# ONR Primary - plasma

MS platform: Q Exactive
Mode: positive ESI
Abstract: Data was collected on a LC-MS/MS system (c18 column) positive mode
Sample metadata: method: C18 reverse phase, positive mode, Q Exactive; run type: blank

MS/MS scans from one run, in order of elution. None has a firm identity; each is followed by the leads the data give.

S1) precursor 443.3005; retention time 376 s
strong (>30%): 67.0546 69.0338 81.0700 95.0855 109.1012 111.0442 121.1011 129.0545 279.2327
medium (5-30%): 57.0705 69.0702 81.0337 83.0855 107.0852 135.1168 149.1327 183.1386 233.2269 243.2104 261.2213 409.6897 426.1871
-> Best ion formula, uncertain: C24H43O7+. Confidence 0.74.
Peak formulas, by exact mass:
57.0705 = C4H9+
67.0546 = C5H7+
69.0338 = C4H5O+
69.0702 = C5H9+
81.0337 = C5H5O+
81.0700 = C6H9+
83.0855 = C6H11+
95.0855 = C7H11+
107.0852 = C8H11+
109.1012 = C8H13+
111.0442 = C6H7O2+
121.1011 = C9H13+
129.0545 = C6H9O3+
135.1168 = C10H15+
149.1327 = C11H17+
183.1386 = C11H19O2+
233.2269 = C17H29+
243.2104 = C18H27+
261.2213 = C18H29O+ loss of C6H14O6
279.2327 = C18H31O2+ loss of C6H12O5

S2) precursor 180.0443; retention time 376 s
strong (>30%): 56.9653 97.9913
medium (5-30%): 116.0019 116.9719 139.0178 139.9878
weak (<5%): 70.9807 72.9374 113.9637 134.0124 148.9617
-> Likely calcium adduct ion: CaC6H10N3O+. Confidence 0.94.

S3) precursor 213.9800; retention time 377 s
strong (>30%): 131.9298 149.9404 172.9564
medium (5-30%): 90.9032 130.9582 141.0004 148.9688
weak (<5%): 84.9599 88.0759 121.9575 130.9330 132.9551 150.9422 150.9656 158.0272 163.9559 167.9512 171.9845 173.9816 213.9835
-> Reads as inorganic or metal-containing ion. Confidence 0.80.

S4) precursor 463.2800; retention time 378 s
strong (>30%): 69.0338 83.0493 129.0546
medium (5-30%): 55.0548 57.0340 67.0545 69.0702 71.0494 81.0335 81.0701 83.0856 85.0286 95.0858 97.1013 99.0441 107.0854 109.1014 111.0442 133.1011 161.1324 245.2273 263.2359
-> By mass alone: 161.1324 C12H17+, 133.1011 C10H13+, 129.0546 C6H9O3+, 111.0442 C6H7O2+, 109.1014 C8H13+, 107.0854 C8H11+, 99.0441 C5H7O2+, 97.1013 C7H13+, 95.0858 C7H11+, 85.0286 C4H5O2+, 83.0856 C6H11+, 83.0493 C5H7O+, 81.0701 C6H9+, 81.0335 C5H5O+, 71.0494 C4H7O+, 69.0702 C5H9+, 69.0338 C4H5O+, 67.0545 C5H7+, 57.0340 C3H5O+, 55.0548 C4H7+. Tentative formulas, best first: C23H44O7P+, score 0.10. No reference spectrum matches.

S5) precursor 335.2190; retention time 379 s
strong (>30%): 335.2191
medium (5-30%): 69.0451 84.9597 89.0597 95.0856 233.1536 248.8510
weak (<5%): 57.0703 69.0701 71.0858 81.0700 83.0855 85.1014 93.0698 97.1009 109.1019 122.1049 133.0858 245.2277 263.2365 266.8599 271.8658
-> The ion is C18H32NaO4+. Another ion of the same compound would help confirm this. Confidence 0.98.
Peak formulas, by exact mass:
57.0703 = C4H9+
69.0701 = C5H9+
71.0858 = C5H11+
81.0700 = C6H9+
83.0855 = C6H11+
85.1014 = C6H13+
93.0698 = C7H9+
95.0856 = C7H11+
97.1009 = C7H13+
109.1019 = C8H13+
233.1536 = C15H21O2+ loss of C3H11NaO2
335.2191 = C18H32NaO4+ precursor

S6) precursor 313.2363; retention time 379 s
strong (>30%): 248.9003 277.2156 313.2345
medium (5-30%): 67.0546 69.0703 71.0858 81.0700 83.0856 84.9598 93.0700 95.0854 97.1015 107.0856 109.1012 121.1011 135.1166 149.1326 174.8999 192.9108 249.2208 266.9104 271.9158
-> Precursor loses 2 H2O to 277.2156, CH2O2 + H2O to 249.2208. By mass alone: 149.1326 C11H17+, 135.1166 C10H15+, 121.1011 C9H13+, 109.1012 C8H13+, 107.0856 C8H11+, 97.1015 C7H13+, 95.0854 C7H11+, 93.0700 C7H9+, 83.0856 C6H11+, 81.0700 C6H9+, 71.0858 C5H11+, 69.0703 C5H9+, 67.0546 C5H7+. No formula scored well. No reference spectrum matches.

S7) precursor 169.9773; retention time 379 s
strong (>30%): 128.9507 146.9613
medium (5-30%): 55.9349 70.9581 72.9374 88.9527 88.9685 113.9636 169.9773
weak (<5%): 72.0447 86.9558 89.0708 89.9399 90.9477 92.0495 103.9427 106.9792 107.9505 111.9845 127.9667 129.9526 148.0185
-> Reads as inorganic or metal-containing ion. Confidence 0.80.

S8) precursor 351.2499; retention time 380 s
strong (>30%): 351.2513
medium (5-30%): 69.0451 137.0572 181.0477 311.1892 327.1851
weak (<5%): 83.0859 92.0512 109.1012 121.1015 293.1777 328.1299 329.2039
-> The ion is C19H36NaO4+. A better scan would help confirm this.

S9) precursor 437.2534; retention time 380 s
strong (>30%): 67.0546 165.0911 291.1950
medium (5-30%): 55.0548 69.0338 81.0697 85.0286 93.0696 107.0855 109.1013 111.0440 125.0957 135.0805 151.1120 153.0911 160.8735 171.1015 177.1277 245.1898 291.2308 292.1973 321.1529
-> Best ion formula, uncertain: C24H37O7+. Confidence 0.53.
Peak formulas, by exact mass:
55.0548 = C4H7+
67.0546 = C5H7+
69.0338 = C4H5O+
81.0697 = C6H9+
85.0286 = C4H5O2+
93.0696 = C7H9+
107.0855 = C8H11+
109.1013 = C8H13+
111.0440 = C6H7O2+
125.0957 = C8H13O+
135.0805 = C9H11O+
151.1120 = C10H15O+
153.0911 = C9H13O2+
165.0911 = C10H13O2+
171.1015 = C9H15O3+
177.1277 = C12H17O+
245.1898 = C17H25O+ loss of C7H12O6
291.1950 = C18H27O3+ loss of C6H10O4
291.2308 = C19H31O2+ loss of C5H6O5

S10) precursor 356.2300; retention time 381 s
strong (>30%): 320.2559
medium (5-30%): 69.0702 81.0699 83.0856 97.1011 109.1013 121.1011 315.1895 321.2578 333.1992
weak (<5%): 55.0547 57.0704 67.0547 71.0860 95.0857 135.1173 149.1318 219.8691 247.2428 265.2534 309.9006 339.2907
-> By mass alone: 121.1011 C9H13+, 109.1013 C8H13+, 97.1011 C7H13+, 83.0856 C6H11+, 81.0699 C6H9+, 69.0702 C5H9+. No formula scored well. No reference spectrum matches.

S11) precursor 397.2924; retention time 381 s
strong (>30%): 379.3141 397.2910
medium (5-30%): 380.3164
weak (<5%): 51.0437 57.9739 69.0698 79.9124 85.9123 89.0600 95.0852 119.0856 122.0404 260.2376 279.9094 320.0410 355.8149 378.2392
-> By mass alone: 119.0856 C9H11+, 89.0600 C4H9O2+. No formula scored well. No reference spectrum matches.

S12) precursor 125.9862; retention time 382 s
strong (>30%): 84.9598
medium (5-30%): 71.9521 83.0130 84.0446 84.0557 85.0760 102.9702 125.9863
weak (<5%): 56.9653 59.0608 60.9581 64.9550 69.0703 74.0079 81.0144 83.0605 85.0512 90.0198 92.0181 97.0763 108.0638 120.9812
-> No formula scored well. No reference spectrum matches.

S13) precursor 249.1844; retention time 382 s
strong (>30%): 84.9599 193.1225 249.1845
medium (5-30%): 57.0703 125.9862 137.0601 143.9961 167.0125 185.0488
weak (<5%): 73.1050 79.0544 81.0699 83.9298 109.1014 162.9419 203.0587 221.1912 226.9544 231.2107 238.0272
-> The ion is C16H25O2+. A better scan would help confirm this.

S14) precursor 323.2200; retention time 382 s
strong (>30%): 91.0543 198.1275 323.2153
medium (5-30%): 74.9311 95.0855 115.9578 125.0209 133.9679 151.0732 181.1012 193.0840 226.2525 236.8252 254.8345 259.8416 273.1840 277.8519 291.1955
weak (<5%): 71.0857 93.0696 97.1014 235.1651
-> Best ion formula, uncertain: C19H31O4+. A better scan would help confirm this.

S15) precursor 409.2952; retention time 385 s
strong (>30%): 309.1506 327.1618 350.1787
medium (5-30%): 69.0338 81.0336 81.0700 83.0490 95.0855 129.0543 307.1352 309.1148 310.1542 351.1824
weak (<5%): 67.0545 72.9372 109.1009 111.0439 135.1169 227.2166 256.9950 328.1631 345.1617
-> The ion is C24H41O5+. Another ion of the same compound would help confirm this. Much of the strong signal is not assigned to this ion.

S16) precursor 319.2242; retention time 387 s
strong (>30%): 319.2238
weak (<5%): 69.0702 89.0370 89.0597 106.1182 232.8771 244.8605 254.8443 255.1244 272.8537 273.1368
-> Best ion formula, uncertain: C18H32NaO3+.

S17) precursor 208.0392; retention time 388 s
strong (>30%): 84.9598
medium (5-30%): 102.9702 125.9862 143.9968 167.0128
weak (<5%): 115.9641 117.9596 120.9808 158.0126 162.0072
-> Likely calcium adduct ion: CaC7H10N3O2+. Confidence 0.80.

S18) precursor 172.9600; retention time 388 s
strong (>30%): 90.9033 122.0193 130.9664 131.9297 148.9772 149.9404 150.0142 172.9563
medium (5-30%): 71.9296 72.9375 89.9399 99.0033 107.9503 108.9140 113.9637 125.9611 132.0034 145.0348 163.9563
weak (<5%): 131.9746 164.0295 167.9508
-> Reads as inorganic or metal-containing ion. Confidence 0.80.

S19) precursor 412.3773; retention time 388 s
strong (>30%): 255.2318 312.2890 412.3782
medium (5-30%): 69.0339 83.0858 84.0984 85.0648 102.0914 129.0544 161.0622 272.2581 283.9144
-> Likely formula C25H49NO3 ([M+H]+, ion C25H50NO3+). Class: Fatty Acyls. Confidence 0.87.
Peak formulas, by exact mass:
69.0339 = C4H5O+
83.0858 = C6H11+
85.0648 = C5H9O+
102.0914 = C5H12NO+
129.0544 = C6H9O3+
255.2318 = C16H31O2+ loss of C9H19NO
272.2581 = C16H34NO2+ loss of C9H16O
312.2890 = C19H38NO2+ loss of C6H12O
412.3782 = C25H50NO3+ precursor
Chance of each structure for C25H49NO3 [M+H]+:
18% CCCCCCCCCCCCCC(=O)OCCN1C(C)(C)CC(O)CC1(C)C (in silico)
82% something else

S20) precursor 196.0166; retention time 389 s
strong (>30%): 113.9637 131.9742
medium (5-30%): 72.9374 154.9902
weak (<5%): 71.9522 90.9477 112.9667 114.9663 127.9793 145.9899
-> Reads as inorganic or metal-containing ion. Confidence 0.80.

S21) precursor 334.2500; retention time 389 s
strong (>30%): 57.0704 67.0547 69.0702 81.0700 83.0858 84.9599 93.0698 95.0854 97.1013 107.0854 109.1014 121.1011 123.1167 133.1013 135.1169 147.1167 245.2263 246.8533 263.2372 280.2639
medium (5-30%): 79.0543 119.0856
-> By mass alone: 147.1167 C11H15+, 135.1169 C10H15+, 133.1013 C10H13+, 123.1167 C9H15+, 121.1011 C9H13+, 119.0856 C9H11+, 109.1014 C8H13+, 107.0854 C8H11+, 97.1013 C7H13+, 95.0854 C7H11+, 93.0698 C7H9+, 83.0858 C6H11+, 81.0700 C6H9+, 79.0543 C6H7+, 69.0702 C5H9+, 67.0547 C5H7+, 57.0704 C4H9+. No formula scored well. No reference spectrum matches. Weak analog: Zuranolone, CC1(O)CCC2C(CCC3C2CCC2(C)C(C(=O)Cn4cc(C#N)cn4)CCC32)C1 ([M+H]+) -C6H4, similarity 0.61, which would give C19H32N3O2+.

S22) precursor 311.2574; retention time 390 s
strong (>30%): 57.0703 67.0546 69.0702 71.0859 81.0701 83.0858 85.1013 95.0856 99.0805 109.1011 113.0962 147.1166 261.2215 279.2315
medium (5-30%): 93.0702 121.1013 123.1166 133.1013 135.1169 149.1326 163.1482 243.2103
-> Tentatively the lipid FA 18:2;O methyl ester (C19H34O3, [M+H]+). Confidence 0.64.
Peak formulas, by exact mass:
57.0703 = C4H9+
67.0546 = C5H7+
69.0702 = C5H9+
71.0859 = C5H11+
81.0701 = C6H9+
83.0858 = C6H11+
85.1013 = C6H13+
93.0702 = C7H9+
95.0856 = C7H11+
99.0805 = C6H11O+
109.1011 = C8H13+
113.0962 = C7H13O+ loss of C12H22O2
121.1013 = C9H13+ loss of C10H22O3
123.1166 = C9H15+ loss of C10H20O3
133.1013 = C10H13+ loss of C9H22O3
135.1169 = C10H15+ loss of C9H20O3
147.1166 = C11H15+ loss of C8H20O3
149.1326 = C11H17+ loss of C8H18O3
163.1482 = C12H19+ loss of C7H16O3
243.2103 = C18H27+ loss of CH8O3
261.2215 = C18H29O+ loss of CH6O2
279.2315 = C18H31O2+ loss of CH4O
